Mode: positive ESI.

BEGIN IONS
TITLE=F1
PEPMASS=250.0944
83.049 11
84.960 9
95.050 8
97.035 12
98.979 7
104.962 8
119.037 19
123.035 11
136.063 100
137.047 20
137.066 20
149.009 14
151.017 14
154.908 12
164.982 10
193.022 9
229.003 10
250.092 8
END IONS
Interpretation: Ion formula probably C10H12N5O3+. Likely class: Imidazopyrimidines. Estimated probability 0.67. Elutes at 80 s.
Peak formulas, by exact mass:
83.049 C5H7O+ (loss of C5H5N5O2)
95.050 C6H7O+ (loss of C4H5N5O2)
119.037 C5H3N4+ (loss of C5H9NO3)
136.063 C5H6N5+ (loss of C5H6O3)
137.047 C5H5N4O+ (loss of C5H7NO2)

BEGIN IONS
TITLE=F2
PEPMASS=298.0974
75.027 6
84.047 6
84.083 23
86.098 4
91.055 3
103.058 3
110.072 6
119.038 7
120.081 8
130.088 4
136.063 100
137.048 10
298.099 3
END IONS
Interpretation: [M+H]+ of C11H15N5O3S, probably 5'-methylthioadenosine, CSCC1OC(n2cnc3c(N)ncnc32)C(O)C1O. Estimated probability 0.80. Elutes at 133 s.
Structure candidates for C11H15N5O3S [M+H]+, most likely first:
5'-methylthioadenosine, CSCC1OC(n2cnc3c(N)ncnc32)C(O)C1O 0.80
none of these 0.20
Peak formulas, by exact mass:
75.027 C3H7S+
84.047 C4H6NO+
84.083 C5H10N+
110.072 C5H8N3+ (loss of C6H8N2O3S)
120.081 C8H10N+ (loss of C3H6N4O3S)
130.088 C6H12NO2+ (loss of C5H4N4OS)
136.063 C5H6N5+ protonated adenine
137.048 C5H5N4O+ (loss of C6H11NO2S)
298.099 precursor

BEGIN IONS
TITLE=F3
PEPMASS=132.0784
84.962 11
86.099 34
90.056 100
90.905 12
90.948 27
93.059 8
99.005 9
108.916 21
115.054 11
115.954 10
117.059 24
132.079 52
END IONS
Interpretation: Composition C4H10N3O2+; not identified further. A better scan would help confirm this. Elutes at 85 s.

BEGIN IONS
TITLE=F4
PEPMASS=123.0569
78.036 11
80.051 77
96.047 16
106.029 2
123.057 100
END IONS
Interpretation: [M+H]+ of C6H6N2O, probably Nicotinamide, NC(=O)c1cccnc1. A better scan would help confirm this. Estimated probability 0.77. Elutes at 63 s.
Structure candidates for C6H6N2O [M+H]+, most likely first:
Nicotinamide, NC(=O)c1cccnc1 0.77
none of these 0.23
Peak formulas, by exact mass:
78.036 C5H4N+ (loss of CH3NO)
80.051 C5H6N+ (loss of HNCO)
96.047 C5H6NO+ (loss of HCN)
123.057 precursor

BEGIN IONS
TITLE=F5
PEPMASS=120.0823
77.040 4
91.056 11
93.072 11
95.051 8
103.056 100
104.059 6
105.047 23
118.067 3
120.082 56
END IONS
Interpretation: Ion formula probably C8H10N+. A better scan would help confirm this. Estimated probability 0.87. Elutes at 52 s.
Peak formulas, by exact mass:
77.040 C6H5+ (loss of C2H5N)
91.056 C7H7+ (loss of CH3N)
93.072 C7H9+ (loss of HCN)
103.056 C8H7+ (loss of NH3)
120.082 precursor

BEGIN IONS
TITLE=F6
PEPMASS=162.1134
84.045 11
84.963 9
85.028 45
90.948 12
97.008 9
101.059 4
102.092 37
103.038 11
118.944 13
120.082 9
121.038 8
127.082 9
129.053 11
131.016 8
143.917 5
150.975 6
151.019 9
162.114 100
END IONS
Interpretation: Composition C7H16NO3+; not identified further. Elutes at 60 s.

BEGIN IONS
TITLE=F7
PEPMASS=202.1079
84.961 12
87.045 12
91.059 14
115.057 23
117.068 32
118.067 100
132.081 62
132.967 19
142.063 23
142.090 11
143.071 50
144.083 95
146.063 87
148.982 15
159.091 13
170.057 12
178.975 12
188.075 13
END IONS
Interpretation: Ion formula probably C9H16NO4+. Another ion of the same compound would help confirm this. Some main peaks are unassigned, so the spectrum may be mixed. Elutes at 110 s.

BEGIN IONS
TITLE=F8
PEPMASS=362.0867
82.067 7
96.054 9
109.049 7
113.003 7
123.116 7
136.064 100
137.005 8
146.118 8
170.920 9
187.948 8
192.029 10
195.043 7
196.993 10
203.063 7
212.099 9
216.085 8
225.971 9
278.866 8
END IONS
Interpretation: Ion formula probably C11H17N5O7P+. A better scan would help confirm this. Estimated probability 0.72. Elutes at 74 s.
Structure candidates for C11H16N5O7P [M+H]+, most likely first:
2'-O-methyladenosine 5'-monophosphate, COC1C(O)C(COP(=O)(O)O)OC1n1cnc2c(N)ncnc21 0.10
COP(=O)(O)OCC1OC(n2cnc3c(N)ncnc32)C(O)C1O 0.10
COC1C(COP(=O)(O)O)OC(n2cnc3c(N)ncnc32)C1O 0.06
none of these 0.74
Peak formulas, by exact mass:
82.067 C5H8N+
109.049 C3H9O4+

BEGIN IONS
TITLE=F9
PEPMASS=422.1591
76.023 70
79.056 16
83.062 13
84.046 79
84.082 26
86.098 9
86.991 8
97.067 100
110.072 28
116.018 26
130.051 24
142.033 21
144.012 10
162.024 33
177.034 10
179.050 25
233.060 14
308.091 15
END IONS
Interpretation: Ion C16H28N3O8S+, likely [M+H]+ of C16H27N3O8S; structure open. Likely class: Carboxylic acids and derivatives. Estimated probability 0.78. Elutes at 129 s.
Peak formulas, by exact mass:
76.023 C2H6NS+
79.056 C6H7+
83.062 C4H7N2+
84.046 C4H6NO+
84.082 C5H10N+
86.098 C5H12N+
86.991 C3H3OS+
97.067 C6H9O+
110.072 C5H8N3+
116.018 C4H6NOS+
130.051 C5H8NO3+
142.033 C6H8NOS+
144.012 C5H6NO2S+
162.024 C5H8NO3S+
233.060 C8H13N2O4S+ (loss of C8H15NO4)

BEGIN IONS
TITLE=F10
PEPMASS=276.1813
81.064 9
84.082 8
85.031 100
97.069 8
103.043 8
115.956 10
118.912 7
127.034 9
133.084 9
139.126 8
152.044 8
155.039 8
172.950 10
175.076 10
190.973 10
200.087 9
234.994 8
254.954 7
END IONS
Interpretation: Ion formula probably C13H26NO5+. Estimated probability 0.56. Elutes at 66 s.
Peak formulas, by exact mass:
84.082 C5H10N+ (loss of C8H16O5)
85.031 C4H5O2+ (loss of C9H21NO3)

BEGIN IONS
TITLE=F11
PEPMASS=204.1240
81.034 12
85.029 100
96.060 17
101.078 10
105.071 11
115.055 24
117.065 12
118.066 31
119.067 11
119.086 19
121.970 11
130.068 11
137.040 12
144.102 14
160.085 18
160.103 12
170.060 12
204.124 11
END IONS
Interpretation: Ion formula probably C9H18NO4+. Estimated probability 0.70. Elutes at 127 s.
Peak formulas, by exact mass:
81.034 C5H5O+ (loss of C4H13NO3)
85.029 C4H5O2+ (loss of C5H13NO2)
105.071 C8H9+ (loss of CH9NO4)
115.055 C9H7+ (loss of H11NO4)
118.066 C8H8N+ (loss of CH10O4)
144.102 C7H14NO2+ (loss of C2H4O2)
204.124 precursor

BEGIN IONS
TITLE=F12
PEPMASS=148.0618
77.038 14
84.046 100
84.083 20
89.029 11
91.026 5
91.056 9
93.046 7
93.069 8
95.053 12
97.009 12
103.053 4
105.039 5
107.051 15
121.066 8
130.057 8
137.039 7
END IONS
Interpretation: [M+H]+ of C5H9NO4, probably glutamic acid, NC(CCC(=O)O)C(=O)O. A better scan would help confirm this. Estimated probability 0.87. Elutes at 58 s.
Structure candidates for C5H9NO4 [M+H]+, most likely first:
glutamic acid, NC(CCC(=O)O)C(=O)O 0.87
none of these 0.13
Peak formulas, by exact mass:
84.046 C4H6NO+ (loss of CH2O2 + H2O)

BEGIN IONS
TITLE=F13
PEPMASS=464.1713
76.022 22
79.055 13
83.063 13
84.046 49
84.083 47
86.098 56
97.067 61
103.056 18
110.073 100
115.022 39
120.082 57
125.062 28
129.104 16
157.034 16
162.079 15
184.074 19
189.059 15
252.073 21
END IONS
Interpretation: Ion formula probably C18H30N3O9S+. Estimated probability 0.55. Elutes at 137 s.
Peak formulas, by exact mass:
76.022 C2H6NS+
79.055 C6H7+
84.046 C4H6NO+
84.083 C5H10N+
86.098 C5H12N+
97.067 C6H9O+
103.056 C8H7+
110.073 C5H8N3+
115.022 C5H7OS+
120.082 C8H10N+
125.062 C7H9O2+
129.104 C6H13N2O+
157.034 C7H9O2S+
162.079 C6H12NO4+
184.074 C7H10N3O3+
189.059 C8H13O3S+

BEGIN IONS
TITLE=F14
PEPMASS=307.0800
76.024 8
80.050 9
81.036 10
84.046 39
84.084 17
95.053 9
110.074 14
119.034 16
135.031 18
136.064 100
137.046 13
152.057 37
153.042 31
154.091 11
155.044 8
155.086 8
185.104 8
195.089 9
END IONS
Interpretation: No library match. No confident formula. Low-mass fragments fit 84.046 C4H6NO+, 81.036 C5H5O+. Elutes at 128 s.

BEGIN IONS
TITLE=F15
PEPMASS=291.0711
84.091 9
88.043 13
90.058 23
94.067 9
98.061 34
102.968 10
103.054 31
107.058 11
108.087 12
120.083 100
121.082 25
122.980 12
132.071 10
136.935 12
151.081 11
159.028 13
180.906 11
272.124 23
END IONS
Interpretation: Ion formula probably C10H12N4NaO5+. Another ion of the same compound would help confirm this. Estimated probability 0.59. Elutes at 54 s.
Peak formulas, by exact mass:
94.067 C6H8N+ (loss of C4H4N3NaO5)
98.061 C5H8NO+ (loss of C5H4N3NaO4)
120.083 C8H10N+ (loss of C2H2N3NaO5)
122.980 C2N2NaO3+ (loss of C8H12N2O2)

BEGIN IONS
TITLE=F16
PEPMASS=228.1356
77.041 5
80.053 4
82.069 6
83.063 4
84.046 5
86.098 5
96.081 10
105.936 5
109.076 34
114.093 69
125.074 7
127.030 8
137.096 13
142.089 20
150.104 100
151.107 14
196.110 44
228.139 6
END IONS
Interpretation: Ion formula probably C10H18N3O3+. Estimated probability 0.67. Elutes at 130 s.
Peak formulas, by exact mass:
84.046 C4H6NO+ (loss of C6H12N2O2)
86.098 C5H12N+ (loss of C5H6N2O3)
96.081 C6H10N+ (loss of C4H8N2O3)
109.076 C6H9N2+ (loss of C4H9NO3)
114.093 C6H12NO+ (loss of C4H6N2O2)
137.096 C9H13O+ (loss of CH5N3O2)
142.089 C7H12NO2+ (loss of C3H6N2O)
150.104 C8H12N3+ (loss of C2H6O3)
196.110 C9H14N3O2+ (loss of CH4O)

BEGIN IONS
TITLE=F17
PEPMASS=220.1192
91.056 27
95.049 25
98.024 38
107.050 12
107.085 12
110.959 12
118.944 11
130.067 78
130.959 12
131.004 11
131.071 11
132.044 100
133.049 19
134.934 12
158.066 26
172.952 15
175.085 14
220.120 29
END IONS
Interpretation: [M+H]+ of C9H17NO5; best candidate, uncertain: pantothenic acid, CC(C)(CO)C(O)C(=O)NCCC(=O)O. A better scan would help confirm this. Estimated probability 0.52. Elutes at 67 s.
Structure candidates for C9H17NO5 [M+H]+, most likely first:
pantothenic acid, CC(C)(CO)C(O)C(=O)NCCC(=O)O 0.52
Hyacinthacine c4, CC1C(O)C(O)C2C(O)C(O)C(CO)N12 0.03
none of these 0.45
Peak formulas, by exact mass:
91.056 C7H7+ (loss of C2H11NO5)
95.049 C6H7O+ (loss of C3H11NO4)
98.024 C4H4NO2+ (loss of C5H14O3)
107.050 C7H7O+ (loss of C2H11NO4)
107.085 C8H11+ (loss of CH7NO5)
130.067 C9H8N+ (loss of H10O5)
132.044 C8H6NO+ (loss of CH12O4)
220.120 precursor

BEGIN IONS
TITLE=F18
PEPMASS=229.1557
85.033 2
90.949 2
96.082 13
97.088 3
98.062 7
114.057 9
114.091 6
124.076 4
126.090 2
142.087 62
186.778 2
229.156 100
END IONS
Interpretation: [M]+ of C11H21N2O3; best candidate, uncertain: Tmap, CC(C(=O)N1CCCC1C(=O)[O-])[N+](C)(C)C. Estimated probability 0.66. Elutes at 58 s.
Structure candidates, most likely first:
Tmap, CC(C(=O)N1CCCC1C(=O)[O-])[N+](C)(C)C as [M]+ 0.66
C[N+](C)(C)CCC(=O)N1CCCC1C(=O)O as [M]+ (in silico) 0.03
none of these 0.31
Peak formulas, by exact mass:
96.082 C6H10N+ (loss of C5H11NO3)
98.062 C5H8NO+ (loss of C6H13NO2)
114.057 C5H8NO2+ (loss of C6H13NO)
114.091 C6H12NO+ (loss of C5H9NO2)
124.076 C7H10NO+ (loss of C4H11NO2)
142.087 C7H12NO2+ (loss of C4H9NO)
229.156 precursor

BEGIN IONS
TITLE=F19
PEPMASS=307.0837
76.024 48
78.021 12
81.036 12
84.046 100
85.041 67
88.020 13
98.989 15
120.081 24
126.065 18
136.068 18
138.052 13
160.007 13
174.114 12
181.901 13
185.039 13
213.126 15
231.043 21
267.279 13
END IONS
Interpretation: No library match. No confident formula. Low-mass fragments fit 85.041 C3H5N2O+, 84.046 C4H6NO+. Elutes at 61 s.

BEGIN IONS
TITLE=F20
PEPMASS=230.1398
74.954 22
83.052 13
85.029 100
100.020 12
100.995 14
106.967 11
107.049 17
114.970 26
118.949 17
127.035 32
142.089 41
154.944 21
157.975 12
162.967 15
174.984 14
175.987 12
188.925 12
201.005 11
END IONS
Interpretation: Ion formula probably C11H20NO4+. Some main peaks are unassigned, so the spectrum may be mixed. Elutes at 81 s.

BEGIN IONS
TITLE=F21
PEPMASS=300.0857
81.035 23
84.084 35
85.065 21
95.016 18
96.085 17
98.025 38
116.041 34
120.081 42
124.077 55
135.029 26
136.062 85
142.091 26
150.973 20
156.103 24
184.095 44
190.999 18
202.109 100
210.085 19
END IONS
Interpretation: Ion C9H19NO8P+, likely [M+H]+ of C9H18NO8P; structure open. Estimated probability 0.88. Elutes at 62 s.
Structure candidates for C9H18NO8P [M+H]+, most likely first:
Phosphopantothenic acid, CC(C)(COP(=O)(O)O)C(O)C(=O)NCCC(=O)O 0.46
CC(C)(CO)C(O)C(=O)NCCC(=O)OP(=O)(O)O 0.03
none of these 0.51
Peak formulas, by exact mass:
81.035 C5H5O+
85.065 C5H9O+
98.025 C4H4NO2+
120.081 C8H10N+ (loss of CH9O8P)
124.077 C7H10NO+ (loss of C2H9O7P)
135.029 C4H7O5+ (loss of C5H12NO3P)
136.062 C4H10NO4+ (loss of C5H9O4P)
156.103 C8H14NO2+ (loss of CH5O6P)
190.999 C2H8O8P+ (loss of C7H11N)
202.109 C9H16NO4+ (loss of H3PO4)

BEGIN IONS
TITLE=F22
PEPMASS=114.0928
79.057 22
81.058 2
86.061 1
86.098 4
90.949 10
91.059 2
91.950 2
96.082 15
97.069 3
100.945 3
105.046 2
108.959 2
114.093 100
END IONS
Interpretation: Composition C6H12NO+; not identified further. A better scan would help confirm this. Elutes at 127 s.

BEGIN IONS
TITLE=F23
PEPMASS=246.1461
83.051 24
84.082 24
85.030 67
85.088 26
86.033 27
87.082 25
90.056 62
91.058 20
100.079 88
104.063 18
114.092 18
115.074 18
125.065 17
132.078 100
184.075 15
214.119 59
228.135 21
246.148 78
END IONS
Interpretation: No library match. No confident formula. Neutral losses: H2O to 228.135. Low-mass fragments fit 90.056 C3H8NO2+, 85.030 C4H5O2+, 84.082 C5H10N+. Elutes at 131 s.

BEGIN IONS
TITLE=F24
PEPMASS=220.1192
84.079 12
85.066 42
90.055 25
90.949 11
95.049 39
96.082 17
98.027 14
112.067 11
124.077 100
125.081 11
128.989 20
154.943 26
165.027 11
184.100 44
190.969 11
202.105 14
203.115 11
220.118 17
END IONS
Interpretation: [M+H]+ of C9H17NO5; best candidate, uncertain: pantothenic acid, CC(C)(CO)C(O)C(=O)NCCC(=O)O. Estimated probability 0.56. Elutes at 101 s.
Structure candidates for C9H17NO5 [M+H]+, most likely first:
pantothenic acid, CC(C)(CO)C(O)C(=O)NCCC(=O)O 0.56
Hyacinthacine c4, CC1C(O)C(O)C2C(O)C(O)C(CO)N12 0.07
none of these 0.37
Peak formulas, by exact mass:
85.066 C5H9O+ (loss of C4H9NO4)
90.055 C3H8NO2+ (loss of C6H10O3)
95.049 C6H7O+ (loss of C3H11NO4)
96.082 C6H10N+ (loss of C3H8O5)
124.077 C7H10NO+ (loss of C2H8O4)
184.100 C9H14NO3+ (loss of 2 H2O)
220.118 precursor

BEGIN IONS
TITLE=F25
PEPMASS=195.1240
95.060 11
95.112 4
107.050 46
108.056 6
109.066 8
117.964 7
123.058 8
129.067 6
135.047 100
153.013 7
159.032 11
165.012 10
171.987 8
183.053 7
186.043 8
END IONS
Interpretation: Ion formula probably C9H15N4O+. Possibly formed in the source. Some main peaks are unassigned, so the spectrum may be mixed. Elutes at 110 s.

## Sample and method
Organism: Mus musculus
Mass spectrometer: maXis
Health: uninfected control
Material: heart tissue
Data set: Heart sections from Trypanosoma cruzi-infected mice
